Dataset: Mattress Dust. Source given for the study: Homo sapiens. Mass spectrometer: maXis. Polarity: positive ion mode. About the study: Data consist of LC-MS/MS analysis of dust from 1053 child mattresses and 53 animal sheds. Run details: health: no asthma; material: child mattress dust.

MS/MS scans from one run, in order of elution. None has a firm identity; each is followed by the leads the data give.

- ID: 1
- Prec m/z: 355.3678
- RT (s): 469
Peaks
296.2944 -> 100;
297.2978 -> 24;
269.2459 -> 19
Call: [M]+ of C22H47N2O; a weak lead is 3-(hexadecanoylamino)propyl-trimethylazanium, CCCCCCCCCCCCCCCC(=O)NCCC[N+](C)(C)C or something close to it.
Structure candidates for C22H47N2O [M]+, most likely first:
  3-(hexadecanoylamino)propyl-trimethylazanium, CCCCCCCCCCCCCCCC(=O)NCCC[N+](C)(C)C, p=51%
  none of these, p=49%
Peak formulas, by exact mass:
  m/z 296.2944 C19H38NO+ (loss of C3H9N)

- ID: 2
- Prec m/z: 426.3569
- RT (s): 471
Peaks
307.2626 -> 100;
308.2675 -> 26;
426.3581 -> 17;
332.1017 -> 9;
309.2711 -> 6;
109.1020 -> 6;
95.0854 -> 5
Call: Candidate ion formulas, none certain: C25H48NO4+ 0.60. The first would be C25H47NO4 as [M+H]+. If C25H48NO4+: fragment formulas: 307.2626 C20H35O2+, 109.1020 C8H13+, 95.0854 C7H11+. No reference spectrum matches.

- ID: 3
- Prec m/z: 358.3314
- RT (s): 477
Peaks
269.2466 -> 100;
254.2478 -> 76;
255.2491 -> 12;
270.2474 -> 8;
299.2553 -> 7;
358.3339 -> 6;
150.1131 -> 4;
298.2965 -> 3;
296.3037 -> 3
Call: Ion formula probably C21H44NO3+.
Peak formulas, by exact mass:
  m/z 150.1131 C6H16NO3+
  m/z 254.2478 C16H32NO+
  m/z 269.2466 C17H33O2+ (loss of C4H11NO)
  m/z 299.2553 C18H35O3+ (loss of C3H9N)
  m/z 358.3339 C21H44NO3+ precursor
